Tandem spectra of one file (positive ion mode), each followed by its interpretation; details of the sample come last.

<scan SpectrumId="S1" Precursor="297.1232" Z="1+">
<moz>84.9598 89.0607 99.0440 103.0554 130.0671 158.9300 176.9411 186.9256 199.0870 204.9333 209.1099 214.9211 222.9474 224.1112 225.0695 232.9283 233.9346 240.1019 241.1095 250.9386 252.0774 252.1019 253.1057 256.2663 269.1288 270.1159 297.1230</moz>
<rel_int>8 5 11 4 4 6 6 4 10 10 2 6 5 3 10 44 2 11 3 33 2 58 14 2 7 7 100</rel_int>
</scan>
Tentative composition C17H17N2O3+. Another ion of the same compound would help confirm this. RT 157 s.

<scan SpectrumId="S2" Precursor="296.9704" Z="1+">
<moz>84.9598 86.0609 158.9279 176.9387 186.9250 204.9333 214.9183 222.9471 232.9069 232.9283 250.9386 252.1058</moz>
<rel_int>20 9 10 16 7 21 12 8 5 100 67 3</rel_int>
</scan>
Reads as inorganic or metal-containing ion. (p = 0.80). RT 165 s.

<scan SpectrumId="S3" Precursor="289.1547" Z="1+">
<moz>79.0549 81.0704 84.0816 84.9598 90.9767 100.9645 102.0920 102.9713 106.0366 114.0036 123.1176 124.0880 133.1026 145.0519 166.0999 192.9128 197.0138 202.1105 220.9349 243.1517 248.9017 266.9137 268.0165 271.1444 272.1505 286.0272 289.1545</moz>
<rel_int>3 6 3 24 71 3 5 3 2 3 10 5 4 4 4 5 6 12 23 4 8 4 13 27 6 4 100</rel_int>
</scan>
Tentative composition C16H21N2O3+. RT 162 s.

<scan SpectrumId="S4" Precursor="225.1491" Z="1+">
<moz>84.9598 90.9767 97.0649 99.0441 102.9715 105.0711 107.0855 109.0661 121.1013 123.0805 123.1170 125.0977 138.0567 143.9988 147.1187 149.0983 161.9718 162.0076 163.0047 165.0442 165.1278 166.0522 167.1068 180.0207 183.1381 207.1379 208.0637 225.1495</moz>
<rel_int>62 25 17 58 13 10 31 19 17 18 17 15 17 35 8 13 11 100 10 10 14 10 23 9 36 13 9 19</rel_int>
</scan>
The ion is C13H21O3+. A better scan would help confirm this. Some main peaks are unassigned, so the spectrum may be mixed. RT 160 s.

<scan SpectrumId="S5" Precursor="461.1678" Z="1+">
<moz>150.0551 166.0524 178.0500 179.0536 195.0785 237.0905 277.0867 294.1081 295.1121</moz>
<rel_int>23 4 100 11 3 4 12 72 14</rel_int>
<ion>"C8H8NO2+" "" "C9H8NO3+" "" "" "" "C18H13O3+" "" ""</ion>
</scan>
Tentative composition C24H26N2NaO6+. Another ion of the same compound would help confirm this. (p = 0.61). RT 156 s.

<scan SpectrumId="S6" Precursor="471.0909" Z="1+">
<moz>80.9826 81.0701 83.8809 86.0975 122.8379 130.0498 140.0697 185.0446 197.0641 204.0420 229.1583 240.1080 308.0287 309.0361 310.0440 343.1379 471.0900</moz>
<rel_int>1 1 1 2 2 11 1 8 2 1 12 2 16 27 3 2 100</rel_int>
<ion>"HO5+" "C6H9+" "" "" "" "" "" "C8H9O5+" "" "" "" "" "C15H9NaO6+•" "C15H10NaO6+" "C15H11NaO6+•" "" "C21H20NaO11+ (precursor)"</ion>
</scan>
Tentatively Kaempferol-3-O-glucoside, O=c1c(OC2OC(CO)C(O)C(O)C2O)c(-c2ccc(O)cc2)oc2cc(O)cc(O)c12 or a related isomer (C21H20O11, [M+Na]+). (p = 0.69). RT 164 s.
Structure candidates for C21H20O11 [M+Na]+, most likely first: Kaempferol-3-O-glucoside, O=c1c(OC2OC(CO)C(O)C(O)C2O)c(-c2ccc(O)cc2)oc2cc(O)cc(O)c12 69% | kaempferol 3-O-glucofuranoside, O=c1c(OC2OC(C(O)CO)C(O)C2O)c(-c2ccc(O)cc2)oc2cc(O)cc(O)c12 9% | none of these 22%

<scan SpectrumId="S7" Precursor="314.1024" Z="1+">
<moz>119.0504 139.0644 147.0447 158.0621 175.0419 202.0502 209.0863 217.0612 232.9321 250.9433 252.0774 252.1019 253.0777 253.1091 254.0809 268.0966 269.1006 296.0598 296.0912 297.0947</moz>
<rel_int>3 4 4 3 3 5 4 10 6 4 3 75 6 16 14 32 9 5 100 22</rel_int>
<ion>"" "" "C9H7O2+" "" "" "C11H8NO3+" "" "" "" "" "" "C16H14NO2+" "" "C16H15NO2+•" "C15H12NO3+" "C16H14NO3+" "" "" "C17H14NO4+" ""</ion>
</scan>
C17H16NO5+; most likely C17H15NO5 as [M+H]+. No structure assigned. (p = 0.89). RT 162 s.

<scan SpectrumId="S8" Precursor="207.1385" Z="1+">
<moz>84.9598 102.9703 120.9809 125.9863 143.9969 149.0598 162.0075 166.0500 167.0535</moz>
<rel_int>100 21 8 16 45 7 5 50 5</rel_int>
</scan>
The ion is C13H19O2+. A better scan would help confirm this. Some main peaks are unassigned, so the spectrum may be mixed. RT 161 s.

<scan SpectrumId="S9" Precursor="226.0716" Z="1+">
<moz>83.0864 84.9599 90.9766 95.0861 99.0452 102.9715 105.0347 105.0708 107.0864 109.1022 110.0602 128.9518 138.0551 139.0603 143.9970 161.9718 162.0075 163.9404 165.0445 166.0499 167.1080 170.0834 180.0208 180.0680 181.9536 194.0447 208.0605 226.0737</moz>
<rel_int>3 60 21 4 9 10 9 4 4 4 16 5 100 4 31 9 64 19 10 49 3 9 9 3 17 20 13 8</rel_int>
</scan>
C10H12NO5+; most likely C10H11NO5 as [M+H]+. No structure assigned. Some main peaks are unassigned, so the spectrum may be mixed. RT 158 s.

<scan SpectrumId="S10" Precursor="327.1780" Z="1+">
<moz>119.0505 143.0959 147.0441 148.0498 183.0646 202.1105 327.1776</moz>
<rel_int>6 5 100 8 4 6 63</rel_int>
<ion>"" "" "C9H7O2+" "" "" "" "C15H28NaO6+ (precursor)"</ion>
</scan>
Tentative composition C15H28NaO6+. Another ion of the same compound would help confirm this. (p = 0.58). RT 164 s.

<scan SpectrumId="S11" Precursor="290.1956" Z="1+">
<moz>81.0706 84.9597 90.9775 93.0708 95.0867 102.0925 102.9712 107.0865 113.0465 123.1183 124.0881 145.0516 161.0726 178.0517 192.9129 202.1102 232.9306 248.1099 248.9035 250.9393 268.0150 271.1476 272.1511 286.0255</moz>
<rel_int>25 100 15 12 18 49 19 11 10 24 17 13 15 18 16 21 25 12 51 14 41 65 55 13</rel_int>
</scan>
Tentative composition C14H28NO5+. A better scan would help confirm this. RT 161 s.

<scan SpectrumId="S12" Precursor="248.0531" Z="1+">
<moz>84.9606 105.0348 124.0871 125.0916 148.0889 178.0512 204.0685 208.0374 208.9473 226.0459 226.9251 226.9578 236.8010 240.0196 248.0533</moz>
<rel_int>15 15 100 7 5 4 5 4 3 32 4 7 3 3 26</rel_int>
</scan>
The ion is C10H11NNaO5+. Another ion of the same compound would help confirm this. Some main peaks are unassigned, so the spectrum may be mixed. RT 158 s.

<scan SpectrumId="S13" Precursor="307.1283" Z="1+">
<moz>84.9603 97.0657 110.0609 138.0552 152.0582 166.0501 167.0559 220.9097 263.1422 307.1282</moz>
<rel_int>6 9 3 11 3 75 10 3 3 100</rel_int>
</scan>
Ranked ion formulas (unconfirmed): C15H19N2O5+ (63% of fragment height). By mass alone: 97.0657 C6H9O+. RT 159 s.

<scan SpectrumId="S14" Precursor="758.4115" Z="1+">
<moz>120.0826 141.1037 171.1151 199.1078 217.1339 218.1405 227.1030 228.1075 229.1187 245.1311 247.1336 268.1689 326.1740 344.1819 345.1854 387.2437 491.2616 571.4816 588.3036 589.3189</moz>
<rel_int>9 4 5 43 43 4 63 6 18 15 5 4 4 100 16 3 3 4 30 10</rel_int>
<ion>"" "" "" "C9H15N2O3+" "C13H17N2O+" "" "" "" "" "C19H17+" "" "C18H22NO+" "" "" "" "" "" "" "" ""</ion>
</scan>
C37H56N7O10+; most likely C37H55N7O10 as [M+H]+. No structure assigned. (p = 0.81). RT 166 s.
Structure candidates for C37H55N7O10 [M+H]+, most likely first: CC(NC(=O)C(N)C(C)C)C(=O)N1CCCC1C(=O)NC(Cc1ccccc1)C(=O)N1CCCC1C(=O)NC(CCC(=O)O)C(=O)NC(C(=O)O)C(C)C (in silico) 15% | none of these 85%

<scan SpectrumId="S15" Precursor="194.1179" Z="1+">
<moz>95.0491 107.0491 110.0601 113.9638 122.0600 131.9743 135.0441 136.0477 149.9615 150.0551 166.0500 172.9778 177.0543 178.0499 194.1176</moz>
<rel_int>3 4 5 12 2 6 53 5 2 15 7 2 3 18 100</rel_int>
<ion>"C6H7O+" "C7H7O+" "C6H8NO+" "" "" "" "C8H7O2+" "" "" "C8H8NO2+" "" "" "" "" "C11H16NO2+ (precursor)"</ion>
</scan>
C11H16NO2+; most likely C11H15NO2 as [M+H]+. No structure assigned. (p = 0.73). RT 157 s.

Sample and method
Source: Zea mays
MS platform: Q-Exactive
Preparation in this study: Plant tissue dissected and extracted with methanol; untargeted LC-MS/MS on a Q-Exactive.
Material: corn plant tissue
Extract: methanol
Treatment: untreated control
Dataset: Corn-Bacillus Interaction V
